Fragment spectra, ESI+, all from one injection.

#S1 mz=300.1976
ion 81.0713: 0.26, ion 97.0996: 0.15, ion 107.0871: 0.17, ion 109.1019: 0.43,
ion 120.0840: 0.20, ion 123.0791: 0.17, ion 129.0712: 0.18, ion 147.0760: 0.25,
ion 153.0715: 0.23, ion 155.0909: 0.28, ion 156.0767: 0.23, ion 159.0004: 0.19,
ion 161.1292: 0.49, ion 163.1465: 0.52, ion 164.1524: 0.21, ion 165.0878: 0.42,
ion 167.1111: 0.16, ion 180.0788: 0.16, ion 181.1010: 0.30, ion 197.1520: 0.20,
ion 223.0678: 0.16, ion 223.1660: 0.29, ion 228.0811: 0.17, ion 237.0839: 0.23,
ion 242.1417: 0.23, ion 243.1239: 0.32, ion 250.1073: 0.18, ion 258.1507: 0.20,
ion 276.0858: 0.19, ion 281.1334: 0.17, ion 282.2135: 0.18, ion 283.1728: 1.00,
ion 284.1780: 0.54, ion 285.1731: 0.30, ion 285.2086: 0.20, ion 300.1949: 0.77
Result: Tentative composition C16H30NO2S+. A better scan would help confirm this. tR 5.4 min.

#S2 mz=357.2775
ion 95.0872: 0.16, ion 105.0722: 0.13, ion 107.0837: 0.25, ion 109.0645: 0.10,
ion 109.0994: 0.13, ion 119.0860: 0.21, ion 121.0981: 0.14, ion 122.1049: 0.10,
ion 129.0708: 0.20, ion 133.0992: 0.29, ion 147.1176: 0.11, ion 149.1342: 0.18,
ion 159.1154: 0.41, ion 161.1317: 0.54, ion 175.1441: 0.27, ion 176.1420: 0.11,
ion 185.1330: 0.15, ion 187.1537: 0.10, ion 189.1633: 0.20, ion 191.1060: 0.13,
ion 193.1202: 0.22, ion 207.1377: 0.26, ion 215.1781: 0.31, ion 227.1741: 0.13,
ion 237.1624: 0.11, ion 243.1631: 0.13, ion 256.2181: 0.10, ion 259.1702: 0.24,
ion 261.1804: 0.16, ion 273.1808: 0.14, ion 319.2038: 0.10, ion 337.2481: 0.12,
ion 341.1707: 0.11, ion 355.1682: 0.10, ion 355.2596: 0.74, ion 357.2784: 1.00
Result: Composition C24H37O2+; not identified further. Estimated probability 0.96. tR 5.5 min.
Peaks:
  107.0837: C8H11+
  109.0645: C7H9O+
  109.0994: C8H13+
  119.0860: C9H11+
  129.0708: C10H9+
  133.0992: C10H13+
  147.1176: C11H15+
  159.1154: C12H15+
  161.1317: C12H17+
  185.1330: C14H17+
  189.1633: C14H21+
  191.1060: C12H15O2+
  193.1202: C12H17O2+
  207.1377: C13H19O2+
  215.1781: C16H23+
  259.1702: C17H23O2+ (C7H14 lost)
  273.1808: C18H25O2+ (C6H12 lost)
  357.2784: C24H37O2+ (precursor)

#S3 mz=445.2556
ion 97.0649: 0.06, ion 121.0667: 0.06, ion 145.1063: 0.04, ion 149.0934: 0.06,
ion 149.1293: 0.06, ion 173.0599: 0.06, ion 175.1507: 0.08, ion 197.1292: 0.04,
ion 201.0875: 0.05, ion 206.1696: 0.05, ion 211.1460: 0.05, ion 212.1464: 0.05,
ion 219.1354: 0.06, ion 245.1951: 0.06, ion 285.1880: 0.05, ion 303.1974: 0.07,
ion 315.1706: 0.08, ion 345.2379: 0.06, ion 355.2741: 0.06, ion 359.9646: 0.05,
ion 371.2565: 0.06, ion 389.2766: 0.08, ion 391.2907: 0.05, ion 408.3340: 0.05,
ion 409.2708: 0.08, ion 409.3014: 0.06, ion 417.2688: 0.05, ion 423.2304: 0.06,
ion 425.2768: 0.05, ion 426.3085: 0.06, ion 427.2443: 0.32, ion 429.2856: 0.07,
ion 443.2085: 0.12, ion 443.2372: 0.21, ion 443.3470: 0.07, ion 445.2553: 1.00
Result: Tentative composition C24H38NaO6+. A better scan would help confirm this. tR 5.4 min.

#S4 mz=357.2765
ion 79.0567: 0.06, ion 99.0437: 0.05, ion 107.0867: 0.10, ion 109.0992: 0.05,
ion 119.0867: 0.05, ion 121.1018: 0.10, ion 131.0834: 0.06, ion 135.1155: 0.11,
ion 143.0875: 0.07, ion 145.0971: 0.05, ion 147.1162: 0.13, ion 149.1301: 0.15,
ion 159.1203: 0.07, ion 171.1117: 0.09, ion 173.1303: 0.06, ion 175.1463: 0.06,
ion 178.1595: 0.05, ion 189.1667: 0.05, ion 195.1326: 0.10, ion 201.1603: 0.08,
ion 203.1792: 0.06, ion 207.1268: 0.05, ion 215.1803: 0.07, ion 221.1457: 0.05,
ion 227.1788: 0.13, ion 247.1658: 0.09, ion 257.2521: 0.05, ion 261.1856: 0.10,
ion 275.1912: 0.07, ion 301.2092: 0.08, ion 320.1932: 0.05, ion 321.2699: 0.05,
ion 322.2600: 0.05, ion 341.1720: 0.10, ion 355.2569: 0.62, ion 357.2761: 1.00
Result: Composition C24H37O2+; not identified further. tR 5.4 min.

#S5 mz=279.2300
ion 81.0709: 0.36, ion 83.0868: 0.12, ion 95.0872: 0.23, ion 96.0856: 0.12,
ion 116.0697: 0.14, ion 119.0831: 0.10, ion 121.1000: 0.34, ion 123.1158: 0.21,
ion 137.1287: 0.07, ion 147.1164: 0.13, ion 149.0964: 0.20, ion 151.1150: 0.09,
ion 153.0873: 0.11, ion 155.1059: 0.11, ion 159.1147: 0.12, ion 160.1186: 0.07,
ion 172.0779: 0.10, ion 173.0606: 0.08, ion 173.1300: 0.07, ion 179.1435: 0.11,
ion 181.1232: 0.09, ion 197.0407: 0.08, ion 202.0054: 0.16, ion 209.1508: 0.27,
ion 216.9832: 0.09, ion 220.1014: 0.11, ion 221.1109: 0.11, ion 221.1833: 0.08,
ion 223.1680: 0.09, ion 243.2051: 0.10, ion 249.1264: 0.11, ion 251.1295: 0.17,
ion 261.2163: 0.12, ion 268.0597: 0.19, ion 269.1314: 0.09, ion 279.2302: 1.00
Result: A weak lead: FA 18:3, C18H30O2, [M+H]+. tR 5.4 min.

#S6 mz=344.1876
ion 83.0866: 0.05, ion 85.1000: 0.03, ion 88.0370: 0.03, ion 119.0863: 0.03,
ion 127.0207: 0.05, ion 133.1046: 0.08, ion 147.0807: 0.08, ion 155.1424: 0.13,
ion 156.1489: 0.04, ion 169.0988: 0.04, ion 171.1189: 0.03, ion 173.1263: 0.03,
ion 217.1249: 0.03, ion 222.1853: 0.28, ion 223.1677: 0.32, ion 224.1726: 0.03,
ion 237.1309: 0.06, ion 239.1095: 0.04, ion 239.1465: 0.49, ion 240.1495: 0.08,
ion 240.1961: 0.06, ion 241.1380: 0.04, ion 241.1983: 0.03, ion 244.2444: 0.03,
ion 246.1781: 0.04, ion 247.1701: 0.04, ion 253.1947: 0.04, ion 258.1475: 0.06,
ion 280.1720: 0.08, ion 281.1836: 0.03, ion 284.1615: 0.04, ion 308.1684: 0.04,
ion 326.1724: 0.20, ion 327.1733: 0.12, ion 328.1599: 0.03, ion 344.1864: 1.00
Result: C17H30NO4S+; most likely C17H29NO4S as [M+H]+. No structure assigned. Estimated probability 0.76. tR 5.4 min.
Peaks:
  83.0866: C6H11+
  85.1000: C6H13+
  119.0863: C9H11+
  127.0207: C6H7OS+
  133.1046: C7H17S+
  147.0807: C10H11O+
  155.1424: C10H19O+
  169.0988: C13H13+
  171.1189: C10H19S+
  217.1249: C11H21O2S+
  222.1853: C14H24NO+
  223.1677: C14H23O2+
  237.1309: C14H21OS+
  239.1095: C13H19O2S+
  239.1465: C14H23OS+
  240.1961: C14H26NO2+
  241.1983: C15H29S+
  253.1947: C16H29S+ (CHNO4 lost)
  258.1475: C16H20NO2+ (CH10O2S lost)
  280.1720: C16H26NOS+ (CH2O2 + H2O lost)
  308.1684: C17H26NO2S+ (2 H2O lost)
  344.1864: C17H30NO4S+ (precursor)

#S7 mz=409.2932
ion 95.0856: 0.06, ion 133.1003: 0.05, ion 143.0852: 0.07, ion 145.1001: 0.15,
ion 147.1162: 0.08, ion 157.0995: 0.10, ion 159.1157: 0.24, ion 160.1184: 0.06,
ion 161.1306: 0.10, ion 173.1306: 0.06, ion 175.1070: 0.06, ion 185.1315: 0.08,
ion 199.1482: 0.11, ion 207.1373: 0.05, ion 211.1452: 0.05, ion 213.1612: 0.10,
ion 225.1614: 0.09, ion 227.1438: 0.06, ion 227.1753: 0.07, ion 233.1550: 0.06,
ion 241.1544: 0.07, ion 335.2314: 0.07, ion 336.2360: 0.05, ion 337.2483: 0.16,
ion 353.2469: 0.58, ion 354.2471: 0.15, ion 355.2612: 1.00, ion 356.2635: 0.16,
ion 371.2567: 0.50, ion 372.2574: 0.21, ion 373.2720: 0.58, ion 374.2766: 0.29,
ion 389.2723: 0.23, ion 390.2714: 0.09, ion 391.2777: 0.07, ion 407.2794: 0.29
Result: Likely Muricholic acid, CC(CCC(=O)O)C1CCC2C3C(O)C(O)C4CC(O)CCC4(C)C3CCC12C or a close isomer (C24H40O5, [M+H]+). Likely class: Steroids and steroid derivatives. Estimated probability 0.79. tR 5.4 min.
Candidates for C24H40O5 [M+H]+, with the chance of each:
  Muricholic acid, CC(CCC(=O)O)C1CCC2C3C(O)C(O)C4CC(O)CCC4(C)C3CCC12C: 0.18
  3alpha,11beta,12beta-Trihydroxy-5beta-cholan-24-oic Acid, CC(CCC(=O)O)C1CCC2C3CCC4CC(O)CCC4(C)C3C(O)C(O)C12C: 0.04
  3beta,5alpha,6beta-Trihydroxycholan-24-oic Acid, CC(CCC(=O)O)C1CCC2C3CC(O)C4(O)CC(O)CCC4(C)C3CCC12C: 0.03
  not listed: 0.75
Peaks:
  95.0856: C7H11+
  133.1003: C10H13+
  143.0852: C11H11+
  145.1001: C11H13+
  147.1162: C11H15+
  157.0995: C12H13+
  159.1157: C12H15+
  161.1306: C12H17+
  173.1306: C13H17+
  185.1315: C14H17+
  199.1482: C15H19+
  207.1373: C13H19O2+
  211.1452: C16H19+
  213.1612: C16H21+
  337.2483: C24H33O+ (H8O4 lost)
  355.2612: C24H35O2+ (3 H2O lost)
  373.2720: C24H37O3+ (2 H2O lost)

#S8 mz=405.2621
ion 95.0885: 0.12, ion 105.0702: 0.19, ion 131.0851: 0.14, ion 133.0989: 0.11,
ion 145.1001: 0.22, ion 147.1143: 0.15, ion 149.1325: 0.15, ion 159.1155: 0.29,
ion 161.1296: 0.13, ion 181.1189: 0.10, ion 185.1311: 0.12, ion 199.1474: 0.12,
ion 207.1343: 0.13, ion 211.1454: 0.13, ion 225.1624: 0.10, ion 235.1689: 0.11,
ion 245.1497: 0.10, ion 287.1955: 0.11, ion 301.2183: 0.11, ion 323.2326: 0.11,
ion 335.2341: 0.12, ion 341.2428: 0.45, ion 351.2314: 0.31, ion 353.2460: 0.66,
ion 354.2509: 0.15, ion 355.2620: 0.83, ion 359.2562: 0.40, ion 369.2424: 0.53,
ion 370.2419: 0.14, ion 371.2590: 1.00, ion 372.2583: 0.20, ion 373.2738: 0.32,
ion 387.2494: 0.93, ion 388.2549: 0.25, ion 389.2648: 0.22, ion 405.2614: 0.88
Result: Composition C24H37O5+; not identified further. Likely class: Steroids and steroid derivatives. Estimated probability 0.97. tR 5.4 min.
Peaks:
  105.0702: C8H9+
  131.0851: C10H11+
  133.0989: C10H13+
  145.1001: C11H13+
  147.1143: C11H15+
  149.1325: C11H17+
  159.1155: C12H15+
  185.1311: C14H17+
  199.1474: C15H19+
  211.1454: C16H19+
  225.1624: C17H21+
  235.1689: C15H23O2+
  245.1497: C16H21O2+
  323.2326: C23H31O+ (CH6O4 lost)
  341.2428: C23H33O2+ (CH2O2 + H2O lost)
  351.2314: C24H31O2+ (3 H2O lost)
  359.2562: C23H35O3+ (CH2O2 lost)
  369.2424: C24H33O3+ (2 H2O lost)
  387.2494: C24H35O4+ (H2O lost)
  405.2614: C24H37O5+ (precursor)

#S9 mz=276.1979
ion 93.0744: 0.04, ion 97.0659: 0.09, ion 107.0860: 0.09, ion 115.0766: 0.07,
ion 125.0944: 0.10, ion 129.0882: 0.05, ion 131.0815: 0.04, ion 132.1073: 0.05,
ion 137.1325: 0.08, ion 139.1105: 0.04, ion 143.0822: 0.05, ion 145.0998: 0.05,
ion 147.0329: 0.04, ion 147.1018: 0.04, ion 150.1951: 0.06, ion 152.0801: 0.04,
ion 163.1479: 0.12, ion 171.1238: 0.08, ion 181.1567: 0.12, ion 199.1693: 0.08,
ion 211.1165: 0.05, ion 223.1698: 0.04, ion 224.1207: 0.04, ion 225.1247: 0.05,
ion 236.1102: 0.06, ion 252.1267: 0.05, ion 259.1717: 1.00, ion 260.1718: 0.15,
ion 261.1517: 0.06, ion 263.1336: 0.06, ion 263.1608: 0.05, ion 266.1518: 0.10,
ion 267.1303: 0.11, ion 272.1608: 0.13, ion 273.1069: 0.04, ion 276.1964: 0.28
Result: Tentative composition C14H30NO2S+. A better scan would help confirm this. Estimated probability 0.70. tR 5.3 min.
Peaks:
  97.0659: C6H9O+
  107.0860: C8H11+
  125.0944: C8H13O+
  137.1325: C10H17+
  145.0998: C11H13+
  163.1479: C12H19+
  181.1567: C12H21O+ (C2H9NOS lost)
  199.1693: C12H23O2+ (C2H7NS lost)
  259.1717: C14H27O2S+ (NH3 lost)
  276.1964: C14H30NO2S+ (precursor)

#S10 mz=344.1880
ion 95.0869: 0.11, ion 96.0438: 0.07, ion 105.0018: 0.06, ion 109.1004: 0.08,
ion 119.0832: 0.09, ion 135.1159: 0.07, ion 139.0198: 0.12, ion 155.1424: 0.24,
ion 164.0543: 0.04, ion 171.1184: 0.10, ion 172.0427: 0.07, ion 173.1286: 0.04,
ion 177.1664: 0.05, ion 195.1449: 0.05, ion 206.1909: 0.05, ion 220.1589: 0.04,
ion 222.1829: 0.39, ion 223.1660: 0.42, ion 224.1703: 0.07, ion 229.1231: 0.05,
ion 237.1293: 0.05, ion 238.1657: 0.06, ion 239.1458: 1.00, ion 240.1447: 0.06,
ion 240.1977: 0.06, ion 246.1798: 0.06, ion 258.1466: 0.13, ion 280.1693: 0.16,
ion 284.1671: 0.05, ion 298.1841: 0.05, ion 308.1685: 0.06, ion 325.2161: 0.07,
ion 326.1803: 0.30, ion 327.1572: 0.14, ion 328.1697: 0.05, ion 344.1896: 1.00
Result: C17H30NO4S+; most likely C17H29NO4S as [M+H]+. No structure assigned. Estimated probability 0.78. tR 5.3 min.
Peaks:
  96.0438: C5H6NO+
  109.1004: C8H13+
  119.0832: C9H11+
  135.1159: C10H15+
  139.0198: C7H7OS+
  155.1424: C10H19O+
  171.1184: C10H19S+
  172.0427: C7H10NO2S+
  206.1909: C14H24N+
  222.1829: C14H24NO+
  223.1660: C14H23O2+
  237.1293: C14H21OS+
  239.1458: C14H23OS+
  258.1466: C16H20NO2+ (CH10O2S lost)
  280.1693: C16H26NOS+ (CH2O2 + H2O lost)
  284.1671: C15H26NO2S+ (C2H4O2 lost)
  298.1841: C16H28NO2S+ (CH2O2 lost)
  308.1685: C17H26NO2S+ (2 H2O lost)
  327.1572: C17H27O4S+ (NH3 lost)
  344.1896: C17H30NO4S+ (precursor)

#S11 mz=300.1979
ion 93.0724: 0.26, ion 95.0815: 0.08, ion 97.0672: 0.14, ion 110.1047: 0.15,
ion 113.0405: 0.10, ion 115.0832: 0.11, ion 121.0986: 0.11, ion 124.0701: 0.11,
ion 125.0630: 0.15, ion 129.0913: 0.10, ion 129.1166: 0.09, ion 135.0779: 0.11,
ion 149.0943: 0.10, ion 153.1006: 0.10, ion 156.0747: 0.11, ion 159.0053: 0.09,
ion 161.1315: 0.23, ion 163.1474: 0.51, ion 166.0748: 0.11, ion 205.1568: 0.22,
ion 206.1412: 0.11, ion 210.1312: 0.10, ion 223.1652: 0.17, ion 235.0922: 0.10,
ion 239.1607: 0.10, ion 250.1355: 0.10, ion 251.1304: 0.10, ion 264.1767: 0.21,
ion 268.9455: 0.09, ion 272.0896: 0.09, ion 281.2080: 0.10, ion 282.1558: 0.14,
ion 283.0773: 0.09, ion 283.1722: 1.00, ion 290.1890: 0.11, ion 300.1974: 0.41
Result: Tentative composition C16H30NO2S+. Estimated probability 0.57. tR 5.4 min.
Candidates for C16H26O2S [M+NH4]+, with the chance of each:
  4-hydroxy-5-methyl-5-octyl-3-prop-2-enylthiophen-2-one, C=CCC1=C(O)C(C)(CCCCCCCC)SC1=O: 0.07
  CC(C)=CCCC(C)CCC1(C)SC(=O)C(C)=C1O: 0.04
  not listed: 0.89
Peaks:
  113.0405: C6H9S+
  129.0913: C7H13O2+
  135.0779: C9H11O+
  149.0943: C10H13O+
  161.1315: C12H17+
  163.1474: C12H19+
  205.1568: C14H21O+ (C2H9NOS lost)
  210.1312: C12H20NS+ (C4H10O2 lost)
  264.1767: C16H26NS+ (2 H2O lost)
  283.1722: C16H27O2S+ (NH3 lost)
  300.1974: C16H30NO2S+ (precursor)

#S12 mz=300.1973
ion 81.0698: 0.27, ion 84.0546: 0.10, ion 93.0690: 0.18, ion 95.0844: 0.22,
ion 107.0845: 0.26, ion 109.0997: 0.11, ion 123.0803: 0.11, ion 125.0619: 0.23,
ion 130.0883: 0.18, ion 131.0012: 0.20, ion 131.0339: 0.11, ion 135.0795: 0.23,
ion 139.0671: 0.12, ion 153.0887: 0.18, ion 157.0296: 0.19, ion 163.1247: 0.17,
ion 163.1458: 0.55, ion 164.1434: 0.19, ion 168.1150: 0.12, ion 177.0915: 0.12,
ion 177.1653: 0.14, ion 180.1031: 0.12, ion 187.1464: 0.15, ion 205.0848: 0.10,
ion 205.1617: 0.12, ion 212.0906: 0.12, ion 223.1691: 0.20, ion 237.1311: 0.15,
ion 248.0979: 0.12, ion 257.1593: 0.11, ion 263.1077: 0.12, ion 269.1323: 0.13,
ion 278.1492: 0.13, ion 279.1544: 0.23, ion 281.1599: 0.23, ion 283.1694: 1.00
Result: Tentative composition C16H30NO2S+. A better scan would help confirm this. Estimated probability 0.75. tR 5.4 min.
Peaks:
  81.0698: C6H9+
  93.0690: C7H9+
  95.0844: C7H11+
  107.0845: C8H11+
  109.0997: C8H13+
  123.0803: C8H11O+
  135.0795: C9H11O+
  153.0887: C9H13O2+
  157.0296: C7H9O2S+
  163.1458: C12H19+
  164.1434: C11H18N+
  177.0915: C8H17O2S+
  180.1031: C7H18NO2S+
  187.1464: C14H19+
  205.1617: C11H25OS+ (C5H5NO lost)
  223.1691: C14H23O2+ (C2H7NS lost)
  237.1311: C14H21OS+ (C2H9NO lost)
  283.1694: C16H27O2S+ (NH3 lost)

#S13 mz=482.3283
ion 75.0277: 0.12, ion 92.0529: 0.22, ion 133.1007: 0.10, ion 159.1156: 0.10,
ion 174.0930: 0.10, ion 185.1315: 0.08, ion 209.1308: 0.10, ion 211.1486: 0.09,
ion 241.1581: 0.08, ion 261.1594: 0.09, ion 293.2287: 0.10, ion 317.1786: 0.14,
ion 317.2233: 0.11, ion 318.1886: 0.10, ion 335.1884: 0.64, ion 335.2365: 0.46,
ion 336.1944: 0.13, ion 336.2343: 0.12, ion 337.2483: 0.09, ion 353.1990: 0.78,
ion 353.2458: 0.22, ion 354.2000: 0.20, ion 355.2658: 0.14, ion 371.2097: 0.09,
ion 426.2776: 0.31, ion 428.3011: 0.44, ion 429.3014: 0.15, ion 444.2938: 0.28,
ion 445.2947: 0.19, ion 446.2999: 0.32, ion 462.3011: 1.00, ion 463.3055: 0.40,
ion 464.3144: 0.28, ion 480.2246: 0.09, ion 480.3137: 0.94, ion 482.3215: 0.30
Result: C27H48NO4S+; most likely C27H47NO4S as [M+H]+. No structure assigned. Likely class: Steroids and steroid derivatives. Estimated probability 0.78. tR 5.3 min.
Candidates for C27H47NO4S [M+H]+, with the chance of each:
  CSCCNC(=O)CCC(C)C1CCC2C3C(O)CC4CC(O)CCC4(C)C3CC(O)C12C: 0.26
  CSCCNC(=O)CCC(C)C1CCC2C3C(O)C(O)C4CC(O)CCC4(C)C3CCC12C: 0.21
  not listed: 0.53
Peaks:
  92.0529: C3H10NS+
  133.1007: C10H13+
  159.1156: C12H15+
  174.0930: C8H16NOS+
  185.1315: C14H17+
  209.1308: C16H17+
  261.1594: C20H21+
  293.2287: C19H33S+
  317.1786: C16H29O4S+
  317.2233: C24H29+
  336.2343: C20H34NOS+
  337.2483: C24H33O+
  355.2658: C21H39O2S+
  429.3014: C24H45O4S+ (C3H3N lost)
  464.3144: C27H46NO3S+ (H2O lost)
  482.3215: C27H48NO4S+ (precursor)

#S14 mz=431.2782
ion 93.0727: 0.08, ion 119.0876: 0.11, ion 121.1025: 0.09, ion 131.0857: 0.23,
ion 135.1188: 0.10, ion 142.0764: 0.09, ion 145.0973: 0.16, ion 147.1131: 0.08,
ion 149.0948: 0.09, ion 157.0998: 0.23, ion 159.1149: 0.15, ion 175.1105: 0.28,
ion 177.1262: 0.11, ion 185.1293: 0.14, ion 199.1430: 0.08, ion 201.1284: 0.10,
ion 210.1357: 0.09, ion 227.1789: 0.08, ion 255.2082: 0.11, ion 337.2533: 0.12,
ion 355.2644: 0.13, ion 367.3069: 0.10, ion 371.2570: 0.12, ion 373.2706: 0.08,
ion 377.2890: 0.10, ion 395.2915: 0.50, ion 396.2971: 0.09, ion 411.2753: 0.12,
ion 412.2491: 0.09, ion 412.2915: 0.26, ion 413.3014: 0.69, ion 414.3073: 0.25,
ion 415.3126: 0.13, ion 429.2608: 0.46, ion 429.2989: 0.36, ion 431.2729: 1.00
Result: Composition C24H40NaO5+; not identified further. A better scan would help confirm this. tR 5.3 min.

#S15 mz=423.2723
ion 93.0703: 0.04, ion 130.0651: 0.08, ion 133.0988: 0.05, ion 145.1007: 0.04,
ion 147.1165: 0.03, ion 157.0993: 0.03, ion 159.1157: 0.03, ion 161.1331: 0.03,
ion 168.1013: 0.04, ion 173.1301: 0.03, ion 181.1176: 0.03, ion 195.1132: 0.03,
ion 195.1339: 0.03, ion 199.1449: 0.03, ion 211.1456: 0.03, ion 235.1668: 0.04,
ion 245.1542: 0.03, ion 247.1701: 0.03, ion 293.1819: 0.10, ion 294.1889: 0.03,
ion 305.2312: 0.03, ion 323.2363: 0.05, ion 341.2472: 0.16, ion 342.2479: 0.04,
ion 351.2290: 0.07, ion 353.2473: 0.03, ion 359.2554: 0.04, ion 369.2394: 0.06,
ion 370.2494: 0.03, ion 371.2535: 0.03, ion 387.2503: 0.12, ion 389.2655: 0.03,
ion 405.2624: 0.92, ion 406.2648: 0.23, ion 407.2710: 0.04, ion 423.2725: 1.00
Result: C24H39O6+; most likely C24H38O6 as [M+H]+. No structure assigned. Estimated probability 0.89. tR 5.4 min.
Peaks:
  93.0703: C7H9+
  133.0988: C10H13+
  145.1007: C11H13+
  235.1668: C15H23O2+
  323.2363: C23H31O+
  341.2472: C23H33O2+ (CH6O4 lost)
  351.2290: C24H31O2+ (H8O4 lost)
  359.2554: C23H35O3+ (CH2O2 + H2O lost)
  369.2394: C24H33O3+ (3 H2O lost)
  387.2503: C24H35O4+ (2 H2O lost)
  405.2624: C24H37O5+ (H2O lost)
  423.2725: C24H39O6+ (precursor)

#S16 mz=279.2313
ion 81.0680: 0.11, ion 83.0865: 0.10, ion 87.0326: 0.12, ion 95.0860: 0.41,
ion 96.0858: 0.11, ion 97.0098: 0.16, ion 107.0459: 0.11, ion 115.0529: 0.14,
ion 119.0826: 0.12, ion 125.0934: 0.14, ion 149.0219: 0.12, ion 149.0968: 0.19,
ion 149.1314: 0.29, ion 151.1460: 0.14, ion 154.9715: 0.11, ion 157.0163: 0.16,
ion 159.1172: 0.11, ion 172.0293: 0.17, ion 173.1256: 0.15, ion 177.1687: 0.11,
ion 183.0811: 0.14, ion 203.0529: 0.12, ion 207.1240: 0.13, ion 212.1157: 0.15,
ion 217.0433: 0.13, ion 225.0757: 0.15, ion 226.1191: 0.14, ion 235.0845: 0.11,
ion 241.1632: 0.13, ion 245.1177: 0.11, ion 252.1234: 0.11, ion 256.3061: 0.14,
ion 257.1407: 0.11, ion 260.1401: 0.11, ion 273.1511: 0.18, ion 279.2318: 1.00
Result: Tentative composition C18H31O2+. Some main peaks are unassigned, so the spectrum may be mixed. tR 5.5 min.

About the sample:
Sample origin: Mus musculus
Acquired on: maXis
Extract: ethanol-water (9:1)
Treatment: high-fat diet
Material: feces
Antibiotics: none
Method: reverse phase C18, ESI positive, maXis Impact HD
Health: FVB, NASH driven HCC, no IgA
Strain: FVB
Genotype: Iga knockout
Time: 5 months
Title: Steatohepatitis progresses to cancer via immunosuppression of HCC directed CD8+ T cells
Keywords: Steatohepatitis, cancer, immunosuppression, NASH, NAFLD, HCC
